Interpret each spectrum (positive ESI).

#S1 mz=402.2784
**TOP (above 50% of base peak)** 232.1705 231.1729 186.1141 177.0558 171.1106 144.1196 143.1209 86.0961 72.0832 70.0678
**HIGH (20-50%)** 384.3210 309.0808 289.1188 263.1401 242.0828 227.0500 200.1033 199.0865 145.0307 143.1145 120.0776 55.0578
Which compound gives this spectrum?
Composition C19H37N4O5+; not identified further. The selected precursor is its M+1 isotope peak. RT 766 s.

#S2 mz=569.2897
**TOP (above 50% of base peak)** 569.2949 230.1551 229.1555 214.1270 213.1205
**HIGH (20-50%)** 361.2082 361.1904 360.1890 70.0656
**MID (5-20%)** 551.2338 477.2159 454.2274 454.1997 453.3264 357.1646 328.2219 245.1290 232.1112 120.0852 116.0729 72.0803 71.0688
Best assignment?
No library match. No confident formula. Fragments with one fitting formula: 72.0803 C4H10N+, 70.0656 C4H8N+. RT 770 s.

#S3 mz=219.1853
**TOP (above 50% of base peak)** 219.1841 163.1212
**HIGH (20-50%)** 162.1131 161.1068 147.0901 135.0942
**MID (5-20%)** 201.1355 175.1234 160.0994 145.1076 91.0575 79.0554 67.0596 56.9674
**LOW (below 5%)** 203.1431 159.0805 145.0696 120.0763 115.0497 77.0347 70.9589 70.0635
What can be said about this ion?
Best ion formula, uncertain: C14H23N2+. Much of the strong signal is not assigned to this ion. RT 773 s.

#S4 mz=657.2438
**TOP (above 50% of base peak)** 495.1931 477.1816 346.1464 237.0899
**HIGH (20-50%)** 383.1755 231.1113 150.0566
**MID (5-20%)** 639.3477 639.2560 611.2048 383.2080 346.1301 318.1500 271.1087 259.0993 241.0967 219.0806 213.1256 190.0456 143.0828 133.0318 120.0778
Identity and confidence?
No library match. No confident formula. Losses from the precursor: C6H10O5 to 495.1931, C6H12O6 to 477.1816. RT 769 s.

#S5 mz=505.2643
**TOP (above 50% of base peak)** 277.1523 263.1398 [C14H19N2O3+] 249.1574 136.0766 [C8H10NO+]
**HIGH (20-50%)** 390.2412 229.1562 [C11H21N2O3+] 144.1026 [C7H14NO2+] 86.0971 [C5H12N+]
**MID (5-20%)** 487.2723 487.2314 385.0918 243.1423 241.0518 215.1402 [C10H19N2O3+] 116.0738 70.0685
**LOW (below 5%)** 373.1534 337.1810 [C22H25O3+] 284.0658 184.0567 [C3H10N3O6+] 133.0964 69.0724
What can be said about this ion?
Best ion formula, uncertain: C25H37N4O7+. RT 773 s.

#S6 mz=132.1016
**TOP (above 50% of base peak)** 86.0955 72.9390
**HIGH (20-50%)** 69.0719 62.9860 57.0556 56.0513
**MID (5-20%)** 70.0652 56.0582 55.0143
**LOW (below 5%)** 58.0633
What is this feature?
Ion C6H14NO2+, likely [M+H]+ of C6H13NO2; structure open. Much of the strong signal is not assigned to this ion. RT 765 s.

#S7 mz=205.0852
**TOP (above 50% of base peak)** 149.0245 [C8H5O3+] 87.0451 [C4H7O2+]
**HIGH (20-50%)** 174.0733 115.0541 [C9H7+] 79.0599 65.0442 55.0555
**MID (5-20%)** 162.0803 159.0831 145.9051 133.0939 121.1080 103.0516 93.0691 [C7H9+] 93.0334 [C6H5O+] 91.0540 [C7H7+] 81.0353 69.0697 [C5H9+] 67.0610 67.0557 51.0218 [C4H3+] 50.0208
What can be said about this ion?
Best ion formula, uncertain: C12H13O3+. RT 769 s.

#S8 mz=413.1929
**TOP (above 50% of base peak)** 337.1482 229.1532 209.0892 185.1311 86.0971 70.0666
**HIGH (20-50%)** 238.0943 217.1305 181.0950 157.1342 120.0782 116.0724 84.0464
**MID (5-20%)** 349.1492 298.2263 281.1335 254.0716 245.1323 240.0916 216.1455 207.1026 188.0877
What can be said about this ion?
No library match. No confident formula. Fragments with one fitting formula: 157.1342 C8H17N2O+, 86.0971 C5H12N+. RT 761 s.

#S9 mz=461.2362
**TOP (above 50% of base peak)** 461.2352 [C21H34N4NaO6+ precursor]
**MID (5-20%)** 364.1822 [C16H27N3NaO5+] 362.1673 [C16H25N3NaO5+] 346.1722 [C16H25N3NaO4+] 247.1429
**LOW (below 5%)** 361.1753 348.1883 [C16H27N3NaO4+] 348.1605 346.2177 318.1762 265.1213 265.1079 [C14H17O5+] 263.1414 247.1059 246.1186 237.1209 219.1486 [C13H19N2O+] 219.1151 215.1353 [C8H20N2NaO3+] 138.0532 [C5H9NNaO2+] 120.0836 116.0717 [C5H10NO2+]
Which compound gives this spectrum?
Best ion formula, uncertain: C21H34N4NaO6+. RT 771 s.

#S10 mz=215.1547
**TOP (above 50% of base peak)** 215.1540 [C14H19N2+ precursor] 105.0701 [C8H9+]
**HIGH (20-50%)** 79.0554 [C6H7+] 77.0406
**MID (5-20%)** 199.1242 [C13H15N2+] 187.1231 [C12H15N2+] 169.1236 169.0833 111.0859 103.0571 103.0531 [C8H7+] 91.0533 [C7H7+] 89.0392 [C7H5+] 51.0298 50.0205
**LOW (below 5%)** 119.0844 93.0702
What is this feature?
Best ion formula, uncertain: C14H19N2+. RT 764 s.

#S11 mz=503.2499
**TOP (above 50% of base peak)** 229.1544 [C11H21N2O3+]
**HIGH (20-50%)** 70.0676
**MID (5-20%)** 372.1550 [C19H22N3O5+] 247.1113 [C18H15O+] 217.1097 136.0771
**LOW (below 5%)** 485.2635 485.2054 367.1294 355.1710 354.1374 311.0962 245.1866 241.0695 213.1232 211.0723 86.0981
What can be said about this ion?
Ion C25H35N4O7+, likely [M+H]+ of C25H34N4O7; structure open. RT 771 s.

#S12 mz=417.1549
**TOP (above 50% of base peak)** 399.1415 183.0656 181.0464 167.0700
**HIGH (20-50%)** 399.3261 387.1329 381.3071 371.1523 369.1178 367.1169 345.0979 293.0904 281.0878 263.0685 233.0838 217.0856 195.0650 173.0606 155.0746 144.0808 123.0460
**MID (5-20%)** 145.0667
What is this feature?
Composition C22H25O8+; not identified further. A better scan would help confirm this. RT 772 s.

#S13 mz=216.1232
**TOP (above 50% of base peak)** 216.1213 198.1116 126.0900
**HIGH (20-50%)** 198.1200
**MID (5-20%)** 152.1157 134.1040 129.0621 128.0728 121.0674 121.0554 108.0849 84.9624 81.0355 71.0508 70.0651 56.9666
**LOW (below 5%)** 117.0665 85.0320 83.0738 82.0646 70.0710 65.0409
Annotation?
Best ion formula, uncertain: C10H18NO4+. RT 770 s.

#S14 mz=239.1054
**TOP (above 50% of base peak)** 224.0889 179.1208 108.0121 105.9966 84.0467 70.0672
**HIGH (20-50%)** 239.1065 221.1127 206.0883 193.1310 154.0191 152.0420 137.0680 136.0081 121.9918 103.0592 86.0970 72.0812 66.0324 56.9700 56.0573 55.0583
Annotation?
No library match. No confident formula. Fragments with one fitting formula: 86.0970 C5H12N+, 72.0812 C4H10N+. RT 769 s.

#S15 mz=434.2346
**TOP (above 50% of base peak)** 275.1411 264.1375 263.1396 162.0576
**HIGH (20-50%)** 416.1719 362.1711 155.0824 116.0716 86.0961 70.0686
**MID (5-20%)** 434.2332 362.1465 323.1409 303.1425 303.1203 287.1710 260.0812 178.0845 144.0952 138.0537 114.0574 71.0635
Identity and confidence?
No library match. No confident formula. Fragments with one fitting formula: 116.0716 C5H10NO2+, 86.0961 C5H12N+. RT 772 s.

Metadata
Source given for the study: vinegar
Mass spectrometer: Agilent 5977B,  TripleTOF5600
Sample metadata: material: commercial vinegar
Project: Comprehensive Metabolomic Comparison of Five Cereal Vinegars Using Non-Targeted and Chemical Isotope Labeling LC-MS Analysis
